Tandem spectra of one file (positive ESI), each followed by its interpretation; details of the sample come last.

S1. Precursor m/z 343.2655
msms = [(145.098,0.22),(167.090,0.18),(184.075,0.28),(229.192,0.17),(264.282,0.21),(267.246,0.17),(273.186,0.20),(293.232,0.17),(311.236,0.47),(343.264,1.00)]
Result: No confident match or formula. Elutes at 570 s.

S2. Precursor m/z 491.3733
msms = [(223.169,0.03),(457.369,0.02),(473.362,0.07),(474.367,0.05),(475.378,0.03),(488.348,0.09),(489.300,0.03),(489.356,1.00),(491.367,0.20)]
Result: The ion is C30H51O5+. This scan alone may not settle the call. Elutes at 575 s.

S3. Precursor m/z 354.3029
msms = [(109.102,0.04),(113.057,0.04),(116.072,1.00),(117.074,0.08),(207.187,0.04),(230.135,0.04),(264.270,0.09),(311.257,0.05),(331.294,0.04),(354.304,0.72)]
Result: Best ion formula, uncertain: C21H40NO3+. (p = 0.69). Elutes at 573 s.
Peak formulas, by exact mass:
  354.304: precursor
  264.270: C18H34N+ (loss of C3H6O3)
  116.072: C5H10NO2+
  109.102: C8H13+

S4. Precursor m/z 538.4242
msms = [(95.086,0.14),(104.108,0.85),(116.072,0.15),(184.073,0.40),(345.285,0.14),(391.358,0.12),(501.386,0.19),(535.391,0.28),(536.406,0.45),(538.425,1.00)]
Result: Tentatively the lipid LPC O-20:0 (C28H60NO6P, [M+H]+). Elutes at 570 s.

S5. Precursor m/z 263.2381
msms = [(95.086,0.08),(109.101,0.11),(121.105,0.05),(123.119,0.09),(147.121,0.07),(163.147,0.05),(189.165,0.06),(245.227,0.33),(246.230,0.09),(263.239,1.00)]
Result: The ion is C18H31O+. This scan alone may not settle the call. (p = 0.98). Elutes at 575 s.
Peak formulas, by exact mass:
  263.239: precursor
  245.227: C18H29+ (loss of H2O)
  189.165: C14H21+ (loss of C4H10O)
  109.101: C8H13+ (loss of C10H18O)
  95.086: C7H11+ (loss of C11H20O)

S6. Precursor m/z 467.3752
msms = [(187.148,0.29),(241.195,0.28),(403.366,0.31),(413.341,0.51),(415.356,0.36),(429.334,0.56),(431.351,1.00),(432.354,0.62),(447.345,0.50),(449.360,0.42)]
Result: Best ion formula, uncertain: C28H51O5+. This scan alone may not settle the call. Elutes at 570 s.

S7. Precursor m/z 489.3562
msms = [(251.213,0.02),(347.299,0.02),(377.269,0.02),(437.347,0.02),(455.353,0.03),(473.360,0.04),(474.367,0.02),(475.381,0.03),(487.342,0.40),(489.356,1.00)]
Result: Best ion formula, uncertain: C28H50NaO5+. This ion alone may not settle the call. Elutes at 577 s.

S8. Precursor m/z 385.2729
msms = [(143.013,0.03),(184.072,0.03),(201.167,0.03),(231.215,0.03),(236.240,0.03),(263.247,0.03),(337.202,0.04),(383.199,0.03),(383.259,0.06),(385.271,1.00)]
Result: No confident match or formula. Elutes at 579 s.

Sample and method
Source: Homo sapiens
MS platform: maXis 4G
Preparation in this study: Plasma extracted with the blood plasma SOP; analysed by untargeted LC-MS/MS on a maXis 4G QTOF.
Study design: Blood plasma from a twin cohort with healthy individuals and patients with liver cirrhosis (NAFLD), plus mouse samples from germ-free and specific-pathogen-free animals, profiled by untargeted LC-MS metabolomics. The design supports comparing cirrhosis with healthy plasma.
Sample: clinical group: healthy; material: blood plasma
Title: Nobel twin study blood plasma
Tags: blood, serum, twins, NAFLD, Cirrhosis
